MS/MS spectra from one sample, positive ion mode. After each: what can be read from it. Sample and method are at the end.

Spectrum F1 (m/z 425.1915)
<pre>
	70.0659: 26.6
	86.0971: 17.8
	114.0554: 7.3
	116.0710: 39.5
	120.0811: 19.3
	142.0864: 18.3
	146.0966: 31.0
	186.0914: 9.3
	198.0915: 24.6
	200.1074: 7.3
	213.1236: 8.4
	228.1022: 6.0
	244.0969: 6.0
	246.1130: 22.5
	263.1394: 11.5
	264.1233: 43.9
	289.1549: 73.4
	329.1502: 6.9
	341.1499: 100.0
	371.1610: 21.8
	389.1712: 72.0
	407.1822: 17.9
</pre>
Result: Best ion formula, uncertain: C20H29N2O8+. Elutes at 2.9 min.
Peak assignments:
  70.0659 = C4H8N+
  86.0971 = C5H12N+
  114.0554 = C5H8NO2+
  116.0710 = C5H10NO2+
  120.0811 = C8H10N+
  142.0864 = C7H12NO2+
  146.0966 = C10H12N+
  186.0914 = C12H12NO+
  198.0915 = C13H12NO+
  200.1074 = C13H14NO+
  213.1236 = C10H17N2O3+
  228.1022 = C14H14NO2+
  244.0969 = C14H14NO3+
  246.1130 = C14H16NO3+
  263.1394 = C14H19N2O3+
  264.1233 = C14H18NO4+
  289.1549 = C16H21N2O3+
  329.1502 = C18H21N2O4+ (loss of C2H8O4)
  341.1499 = C19H21N2O4+ (loss of CH8O4)
  371.1610 = C20H23N2O5+ (loss of 3 H2O)
  389.1712 = C20H25N2O6+ (loss of 2 H2O)
  407.1822 = C20H27N2O7+ (loss of H2O)

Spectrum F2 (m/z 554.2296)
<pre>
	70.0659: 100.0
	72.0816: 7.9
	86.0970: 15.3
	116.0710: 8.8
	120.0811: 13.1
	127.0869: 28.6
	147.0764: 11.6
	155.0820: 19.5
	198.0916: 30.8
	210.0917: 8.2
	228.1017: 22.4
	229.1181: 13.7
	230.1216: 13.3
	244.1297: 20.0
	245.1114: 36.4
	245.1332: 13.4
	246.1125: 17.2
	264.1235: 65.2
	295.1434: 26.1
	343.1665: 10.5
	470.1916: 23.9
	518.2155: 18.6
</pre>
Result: By mass alone: 155.0820 C7H11N2O2+, 147.0764 C5H11N2O3+, 127.0869 C6H11N2O+, 120.0811 C8H10N+, 116.0710 C5H10NO2+, 86.0970 C5H12N+, 72.0816 C4H10N+, 70.0659 C4H8N+. Elutes at 2.2 min.

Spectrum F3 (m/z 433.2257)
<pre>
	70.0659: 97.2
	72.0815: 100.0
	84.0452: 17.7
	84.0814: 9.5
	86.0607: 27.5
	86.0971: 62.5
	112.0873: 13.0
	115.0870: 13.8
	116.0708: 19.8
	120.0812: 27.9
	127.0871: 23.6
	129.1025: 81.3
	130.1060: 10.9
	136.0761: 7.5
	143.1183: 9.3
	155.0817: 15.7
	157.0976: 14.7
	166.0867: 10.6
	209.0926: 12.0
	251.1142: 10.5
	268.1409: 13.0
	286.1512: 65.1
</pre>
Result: By mass alone: 157.0976 C7H13N2O2+, 155.0817 C7H11N2O2+, 143.1183 C7H15N2O+, 136.0761 C8H10NO+, 129.1025 C6H13N2O+, 127.0871 C6H11N2O+, 120.0812 C8H10N+, 116.0708 C5H10NO2+, 115.0870 C5H11N2O+, 112.0873 C5H10N3+, 86.0971 C5H12N+, 86.0607 C4H8NO+, 84.0814 C5H10N+, 84.0452 C4H6NO+, 72.0815 C4H10N+, 70.0659 C4H8N+. Elutes at 1.9 min.

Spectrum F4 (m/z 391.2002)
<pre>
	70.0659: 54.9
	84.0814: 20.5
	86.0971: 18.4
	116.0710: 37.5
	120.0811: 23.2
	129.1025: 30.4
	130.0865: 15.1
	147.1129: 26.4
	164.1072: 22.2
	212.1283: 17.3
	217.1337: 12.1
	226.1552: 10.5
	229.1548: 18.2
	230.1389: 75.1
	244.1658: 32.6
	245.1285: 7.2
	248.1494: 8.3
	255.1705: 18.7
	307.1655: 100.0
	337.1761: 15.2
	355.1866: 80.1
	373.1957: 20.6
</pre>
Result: By mass alone: 164.1072 C10H14NO+, 147.1129 C6H15N2O2+, 130.0865 C6H12NO2+, 129.1025 C6H13N2O+, 120.0811 C8H10N+, 116.0710 C5H10NO2+, 86.0971 C5H12N+, 84.0814 C5H10N+, 70.0659 C4H8N+. Elutes at 1.2 min.

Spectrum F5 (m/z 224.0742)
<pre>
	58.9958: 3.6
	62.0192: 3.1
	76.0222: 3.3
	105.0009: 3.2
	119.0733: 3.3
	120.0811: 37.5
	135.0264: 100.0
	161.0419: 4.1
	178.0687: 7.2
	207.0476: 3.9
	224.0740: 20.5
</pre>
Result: [M+H]+ of C11H13NO2S; best candidate, uncertain: 2-benzyl-1,3-thiazolidine-4-carboxylic acid, O=C(O)C1CSC(Cc2ccccc2)N1. Class: Carboxylic acids and derivatives. Elutes at 4.0 min.
Chance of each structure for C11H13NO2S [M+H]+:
  2-benzyl-1,3-thiazolidine-4-carboxylic acid, O=C(O)C1CSC(Cc2ccccc2)N1, p=68%
  2-(4-methylphenyl)-1,3-thiazolidine-4-carboxylic acid, Cc1ccc(C2NC(C(=O)O)CS2)cc1, p=4%
  none of these, p=28%
Peak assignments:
  120.0811 = C8H10N+
  135.0264 = C8H7S+ (loss of C3H7NO2)
  161.0419 = C10H9S+ (loss of CH5NO2)
  178.0687 = C10H12NS+ (loss of CH2O2)
  224.0740 = C11H14NO2S+ precursor

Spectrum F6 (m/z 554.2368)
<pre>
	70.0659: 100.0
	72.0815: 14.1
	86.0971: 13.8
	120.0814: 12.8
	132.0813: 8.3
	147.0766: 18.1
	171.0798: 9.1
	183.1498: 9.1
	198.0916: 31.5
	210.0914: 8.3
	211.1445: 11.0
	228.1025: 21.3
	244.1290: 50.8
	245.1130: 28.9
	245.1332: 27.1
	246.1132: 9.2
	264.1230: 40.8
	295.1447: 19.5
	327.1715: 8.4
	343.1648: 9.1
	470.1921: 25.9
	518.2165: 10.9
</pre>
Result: Precursor loses 2 H2O to 518.2165. By mass alone: 147.0766 C5H11N2O3+, 132.0813 C9H10N+, 120.0814 C8H10N+, 86.0971 C5H12N+, 72.0815 C4H10N+, 70.0659 C4H8N+. Elutes at 3.1 min.

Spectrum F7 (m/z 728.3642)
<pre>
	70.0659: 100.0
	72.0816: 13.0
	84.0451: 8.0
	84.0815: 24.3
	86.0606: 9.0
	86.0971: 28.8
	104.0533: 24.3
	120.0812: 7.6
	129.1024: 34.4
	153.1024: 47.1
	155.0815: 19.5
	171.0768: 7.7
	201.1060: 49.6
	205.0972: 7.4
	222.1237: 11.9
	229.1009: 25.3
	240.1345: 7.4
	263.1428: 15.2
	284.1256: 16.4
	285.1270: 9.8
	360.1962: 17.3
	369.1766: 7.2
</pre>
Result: Best ion formula, uncertain: C32H54N7O10S+. Elutes at 4.4 min.
Peak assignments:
  70.0659 = C4H8N+
  72.0816 = C4H10N+
  84.0451 = C4H6NO+
  84.0815 = C5H10N+
  86.0606 = C4H8NO+
  86.0971 = C5H12N+
  104.0533 = C4H10NS+
  120.0812 = C8H10N+
  129.1024 = C6H13N2O+
  153.1024 = C8H13N2O+
  155.0815 = C7H11N2O2+
  171.0768 = C7H11N2O3+
  201.1060 = C9H17N2OS+
  205.0972 = C11H13N2O2+
  222.1237 = C11H16N3O2+
  240.1345 = C11H18N3O3+

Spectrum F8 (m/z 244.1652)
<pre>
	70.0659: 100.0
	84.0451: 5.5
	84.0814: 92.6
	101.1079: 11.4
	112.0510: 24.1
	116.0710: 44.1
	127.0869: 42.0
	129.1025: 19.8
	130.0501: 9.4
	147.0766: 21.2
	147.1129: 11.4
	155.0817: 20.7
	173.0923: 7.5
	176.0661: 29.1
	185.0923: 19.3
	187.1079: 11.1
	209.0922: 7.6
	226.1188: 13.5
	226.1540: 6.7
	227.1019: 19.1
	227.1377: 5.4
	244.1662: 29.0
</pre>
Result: [M+H]+ of C11H21N3O3; a weak lead is Lysylproline, NCCCCC(N)C(=O)N1CCCC1C(=O)O or something close to it. Elutes at 0.6 min.
Chance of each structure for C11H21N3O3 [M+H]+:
  Lysylproline, NCCCCC(N)C(=O)N1CCCC1C(=O)O, p=24%
  none of these, p=76%
Peak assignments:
  70.0659 = C4H8N+
  84.0451 = C4H6NO+
  84.0814 = C5H10N+
  101.1079 = C5H13N2+
  112.0510 = C4H6N3O+
  116.0710 = C5H10NO2+
  127.0869 = C6H11N2O+
  129.1025 = C6H13N2O+
  130.0501 = C5H8NO3+
  147.0766 = C5H11N2O3+ (loss of C6H11N)
  147.1129 = C6H15N2O2+ (loss of C5H7NO)
  155.0817 = C7H11N2O2+ (loss of C4H11NO)
  173.0923 = C7H13N2O3+ (loss of C4H9N)
  185.0923 = C8H13N2O3+ (loss of C3H9N)
  187.1079 = C8H15N2O3+ (loss of C3H7N)
  244.1662 = C11H22N3O3+ precursor

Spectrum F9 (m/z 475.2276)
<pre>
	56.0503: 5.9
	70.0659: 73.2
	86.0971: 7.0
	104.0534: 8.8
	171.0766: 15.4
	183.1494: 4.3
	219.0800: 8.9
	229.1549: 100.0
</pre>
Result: Tentative formulas, best first: C25H35N2O5S+ 0.13. By mass alone: 171.0766 C7H11N2O3+, 86.0971 C5H12N+, 70.0659 C4H8N+, 56.0503 C3H6N+. Elutes at 4.4 min.

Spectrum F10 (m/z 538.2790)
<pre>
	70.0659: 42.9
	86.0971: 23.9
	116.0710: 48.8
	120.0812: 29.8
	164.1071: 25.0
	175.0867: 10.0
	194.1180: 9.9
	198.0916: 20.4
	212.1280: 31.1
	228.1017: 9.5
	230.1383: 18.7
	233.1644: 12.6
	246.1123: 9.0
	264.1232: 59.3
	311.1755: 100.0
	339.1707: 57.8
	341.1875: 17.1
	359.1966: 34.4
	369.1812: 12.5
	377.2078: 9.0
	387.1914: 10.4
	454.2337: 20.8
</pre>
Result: Best ion formula, uncertain: C26H40N3O9+. This scan alone may not settle the call. Elutes at 4.2 min.
Peak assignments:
  70.0659 = C4H8N+
  86.0971 = C5H12N+
  116.0710 = C5H10NO2+
  120.0812 = C8H10N+
  164.1071 = C10H14NO+
  175.0867 = C10H11N2O+
  194.1180 = C11H16NO2+
  198.0916 = C13H12NO+
  212.1280 = C11H18NO3+
  228.1017 = C14H14NO2+
  230.1383 = C11H20NO4+
  233.1644 = C14H21N2O+
  246.1123 = C14H16NO3+
  264.1232 = C14H18NO4+
  311.1755 = C19H23N2O2+
  341.1875 = C20H25N2O3+
  359.1966 = C20H27N2O4+
  377.2078 = C20H29N2O5+
  387.1914 = C21H27N2O5+
  454.2337 = C25H32N3O5+ (loss of CH8O4)

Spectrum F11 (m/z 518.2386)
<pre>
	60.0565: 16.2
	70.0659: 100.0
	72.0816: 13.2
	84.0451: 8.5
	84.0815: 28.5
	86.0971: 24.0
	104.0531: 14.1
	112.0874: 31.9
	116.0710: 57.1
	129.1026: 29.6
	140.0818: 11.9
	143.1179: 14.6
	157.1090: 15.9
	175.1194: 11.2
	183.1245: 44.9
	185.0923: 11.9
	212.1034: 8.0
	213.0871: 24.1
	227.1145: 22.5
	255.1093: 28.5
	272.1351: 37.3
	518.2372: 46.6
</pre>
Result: By mass alone: 140.0818 C6H10N3O+, 129.1026 C6H13N2O+, 116.0710 C5H10NO2+, 86.0971 C5H12N+, 84.0815 C5H10N+, 84.0451 C4H6NO+, 72.0816 C4H10N+, 70.0659 C4H8N+. Elutes at 1.0 min.

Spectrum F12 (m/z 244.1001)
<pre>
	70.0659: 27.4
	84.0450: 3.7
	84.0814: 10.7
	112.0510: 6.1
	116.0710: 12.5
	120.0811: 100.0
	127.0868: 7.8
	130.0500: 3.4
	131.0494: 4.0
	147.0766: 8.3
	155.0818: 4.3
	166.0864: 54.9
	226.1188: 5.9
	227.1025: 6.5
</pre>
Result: Tentative formulas, best first: C11H18NO3S+ 0.68. If right, neutral C11H17NO3S, [M+H]+. Under C11H18NO3S+: fragment formulas: 166.0864 C9H12NO2+, 131.0494 C9H7O+, 120.0811 C8H10N+, 116.0710 C5H10NO2+, 84.0814 C5H10N+, 70.0659 C4H8N+. Elutes at 0.7 min.

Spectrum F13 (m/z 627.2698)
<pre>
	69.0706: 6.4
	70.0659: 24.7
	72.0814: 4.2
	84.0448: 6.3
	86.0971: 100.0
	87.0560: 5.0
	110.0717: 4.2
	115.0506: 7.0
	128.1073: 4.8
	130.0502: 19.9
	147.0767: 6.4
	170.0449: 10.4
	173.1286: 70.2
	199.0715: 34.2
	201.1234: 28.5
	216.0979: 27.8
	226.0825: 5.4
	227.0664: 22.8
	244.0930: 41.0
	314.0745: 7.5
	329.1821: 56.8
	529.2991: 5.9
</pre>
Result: By mass alone: 147.0767 C5H11N2O3+, 130.0502 C5H8NO3+, 115.0506 C4H7N2O2+, 87.0560 C3H7N2O+, 86.0971 C5H12N+, 84.0448 C4H6NO+, 70.0659 C4H8N+, 69.0706 C5H9+. Elutes at 3.5 min.

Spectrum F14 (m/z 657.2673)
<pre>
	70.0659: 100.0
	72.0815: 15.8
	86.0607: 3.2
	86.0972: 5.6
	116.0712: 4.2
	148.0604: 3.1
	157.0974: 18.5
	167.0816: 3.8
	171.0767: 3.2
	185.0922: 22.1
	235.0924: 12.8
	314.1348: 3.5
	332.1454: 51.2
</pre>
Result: By mass alone: 157.0974 C7H13N2O2+, 86.0972 C5H12N+, 72.0815 C4H10N+, 70.0659 C4H8N+. Elutes at 3.7 min.

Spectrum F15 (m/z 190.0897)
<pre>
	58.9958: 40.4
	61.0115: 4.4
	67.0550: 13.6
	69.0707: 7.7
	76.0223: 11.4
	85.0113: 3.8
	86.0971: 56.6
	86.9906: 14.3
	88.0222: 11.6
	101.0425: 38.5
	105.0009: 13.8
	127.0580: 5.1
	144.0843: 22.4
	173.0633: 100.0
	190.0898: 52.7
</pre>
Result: [M+H]+ of C8H15NO2S; best candidate, uncertain: 2-(2-methylpropyl)-1,3-thiazolidine-4-carboxylic acid, CC(C)CC1NC(C(=O)O)CS1. Class: Carboxylic acids and derivatives. Elutes at 2.9 min.
Chance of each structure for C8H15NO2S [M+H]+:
  2-(2-methylpropyl)-1,3-thiazolidine-4-carboxylic acid, CC(C)CC1NC(C(=O)O)CS1, p=66%
  2-butan-2-yl-1,3-thiazolidine-4-carboxylic acid, CCC(C)C1NC(C(=O)O)CS1, p=5%
  none of these, p=29%
Peak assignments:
  58.9958 = C2H3S+
  61.0115 = C2H5S+
  67.0550 = C5H7+
  69.0707 = C5H9+
  76.0223 = C2H6NS+
  86.0971 = C5H12N+
  86.9906 = C3H3OS+
  88.0222 = C3H6NS+
  101.0425 = C5H9S+ (loss of C3H7NO2)
  105.0009 = C3H5O2S+ (loss of C5H11N)
  127.0580 = C7H11S+ (loss of CH5NO2)
  144.0843 = C7H14NS+ (loss of CH2O2)
  173.0633 = C8H13O2S+ (loss of NH3)
  190.0898 = C8H16NO2S+ precursor

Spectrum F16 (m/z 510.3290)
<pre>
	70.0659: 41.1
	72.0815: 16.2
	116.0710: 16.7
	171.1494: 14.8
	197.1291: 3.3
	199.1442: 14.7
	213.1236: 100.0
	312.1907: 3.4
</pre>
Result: [M+H]+ of C25H43N5O6; probably CC(C)C(N)C(=O)NC(C(=O)NC(C(=O)N1CCCC1C(=O)N1CCCC1C(=O)O)C(C)C)C(C)C or a near isomer. Elutes at 3.3 min.
Chance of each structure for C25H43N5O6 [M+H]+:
  CC(C)C(N)C(=O)NC(C(=O)NC(C(=O)N1CCCC1C(=O)N1CCCC1C(=O)O)C(C)C)C(C)C, p=79%
  none of these, p=21%
Peak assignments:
  70.0659 = C4H8N+
  72.0815 = C4H10N+
  116.0710 = C5H10NO2+
  171.1494 = C9H19N2O+
  199.1442 = C10H19N2O2+
  213.1236 = C10H17N2O3+

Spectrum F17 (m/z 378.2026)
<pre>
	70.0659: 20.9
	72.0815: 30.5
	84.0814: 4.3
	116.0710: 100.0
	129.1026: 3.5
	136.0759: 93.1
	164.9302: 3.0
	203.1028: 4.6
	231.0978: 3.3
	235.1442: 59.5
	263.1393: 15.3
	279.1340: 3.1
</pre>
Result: [M+H]+ of C19H27N3O5; a weak lead is Tyr-Val-Pro, CC(C)C(NC(=O)C(N)Cc1ccc(O)cc1)C(=O)N1CCCC1C(=O)O or something close to it. Class: Carboxylic acids and derivatives. Elutes at 0.7 min.
Chance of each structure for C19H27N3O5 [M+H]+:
  Val-Tyr-Pro, CC(C)C(N)C(=O)NC(Cc1ccc(O)cc1)C(=O)N1CCCC1C(=O)O, p=27%
  Tyr-Val-Pro, CC(C)C(NC(=O)C(N)Cc1ccc(O)cc1)C(=O)N1CCCC1C(=O)O, p=20%
  none of these, p=53%
Peak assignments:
  70.0659 = C4H8N+
  72.0815 = C4H10N+
  84.0814 = C5H10N+
  116.0710 = C5H10NO2+
  136.0759 = C8H10NO+
  203.1028 = C8H15N2O4+
  235.1442 = C13H19N2O2+
  263.1393 = C14H19N2O3+

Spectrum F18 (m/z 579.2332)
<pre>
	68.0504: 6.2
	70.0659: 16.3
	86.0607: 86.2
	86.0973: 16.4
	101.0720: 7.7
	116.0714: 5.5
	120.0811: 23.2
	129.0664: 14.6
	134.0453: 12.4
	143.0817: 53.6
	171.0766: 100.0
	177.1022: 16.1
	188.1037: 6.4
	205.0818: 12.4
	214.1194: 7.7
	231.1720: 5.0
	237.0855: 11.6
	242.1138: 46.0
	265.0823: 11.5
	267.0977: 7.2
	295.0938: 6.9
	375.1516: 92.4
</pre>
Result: By mass alone: 171.0766 C7H11N2O3+, 143.0817 C6H11N2O2+, 129.0664 C5H9N2O2+, 120.0811 C8H10N+, 116.0714 C5H10NO2+, 86.0973 C5H12N+, 86.0607 C4H8NO+, 70.0659 C4H8N+. Elutes at 2.2 min.

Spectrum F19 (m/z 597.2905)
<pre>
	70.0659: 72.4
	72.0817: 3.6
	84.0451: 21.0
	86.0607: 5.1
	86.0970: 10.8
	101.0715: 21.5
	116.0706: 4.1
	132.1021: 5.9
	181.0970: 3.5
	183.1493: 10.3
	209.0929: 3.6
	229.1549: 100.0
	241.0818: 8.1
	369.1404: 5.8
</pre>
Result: C26H41N6O10+; most likely C26H40N6O10 as [M+H]+. No structure assigned. Elutes at 4.2 min.
Peak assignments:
  70.0659 = C4H8N+
  84.0451 = C4H6NO+
  86.0607 = C4H8NO+
  86.0970 = C5H12N+
  101.0715 = C4H9N2O+
  116.0706 = C5H10NO2+
  132.1021 = C6H14NO2+
  183.1493 = C10H19N2O+
  229.1549 = C11H21N2O3+
  241.0818 = C10H13N2O5+
  369.1404 = C15H21N4O7+

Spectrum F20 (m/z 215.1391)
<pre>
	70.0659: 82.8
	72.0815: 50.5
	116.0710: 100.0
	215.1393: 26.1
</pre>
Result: [M+H]+ of C10H18N2O3; probably Valylproline, CC(C)C(N)C(=O)N1CCCC1C(=O)O or a near isomer. Class: Carboxylic acids and derivatives. Elutes at 0.7 min.
Chance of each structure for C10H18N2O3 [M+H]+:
  Valylproline, CC(C)C(N)C(=O)N1CCCC1C(=O)O, p=76%
  none of these, p=24%
Peak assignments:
  70.0659 = C4H8N+
  72.0815 = C4H10N+
  116.0710 = C5H10NO2+ (loss of C5H9NO)
  215.1393 = C10H19N2O3+ precursor

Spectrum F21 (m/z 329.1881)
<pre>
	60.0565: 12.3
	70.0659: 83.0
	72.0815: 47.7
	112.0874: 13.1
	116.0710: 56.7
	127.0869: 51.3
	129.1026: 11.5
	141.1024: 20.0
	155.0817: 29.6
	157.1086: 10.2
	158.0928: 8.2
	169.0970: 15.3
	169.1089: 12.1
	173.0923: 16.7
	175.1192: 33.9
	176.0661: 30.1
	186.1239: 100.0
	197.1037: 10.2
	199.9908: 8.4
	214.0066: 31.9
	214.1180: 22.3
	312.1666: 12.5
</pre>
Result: By mass alone: 173.0923 C7H13N2O3+, 155.0817 C7H11N2O2+, 141.1024 C7H13N2O+, 129.1026 C6H13N2O+, 127.0869 C6H11N2O+, 116.0710 C5H10NO2+, 72.0815 C4H10N+, 70.0659 C4H8N+. Elutes at 0.6 min.

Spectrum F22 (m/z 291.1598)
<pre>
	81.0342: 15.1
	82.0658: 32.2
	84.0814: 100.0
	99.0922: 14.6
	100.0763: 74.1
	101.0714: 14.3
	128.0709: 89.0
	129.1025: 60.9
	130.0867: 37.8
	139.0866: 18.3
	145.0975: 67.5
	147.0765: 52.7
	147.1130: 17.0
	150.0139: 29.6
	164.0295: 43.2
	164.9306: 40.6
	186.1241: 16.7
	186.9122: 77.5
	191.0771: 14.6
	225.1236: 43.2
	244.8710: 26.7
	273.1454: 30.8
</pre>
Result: By mass alone: 147.1130 C6H15N2O2+, 145.0975 C6H13N2O2+, 130.0867 C6H12NO2+, 129.1025 C6H13N2O+, 128.0709 C6H10NO2+, 101.0714 C4H9N2O+, 100.0763 C5H10NO+, 99.0922 C5H11N2+, 84.0814 C5H10N+, 82.0658 C5H8N+, 81.0342 C5H5O+. Elutes at 0.6 min.

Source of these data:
Species: Bacteroides vulgatus
MS platform: Q Exactive
Run details: method: C18 reverse phase, positive ESI, Q Exactive; strain: ATCC 8482; time: 24 h; treatment: no chemical mixture (control); extract: methanol-water 4:1
Dataset: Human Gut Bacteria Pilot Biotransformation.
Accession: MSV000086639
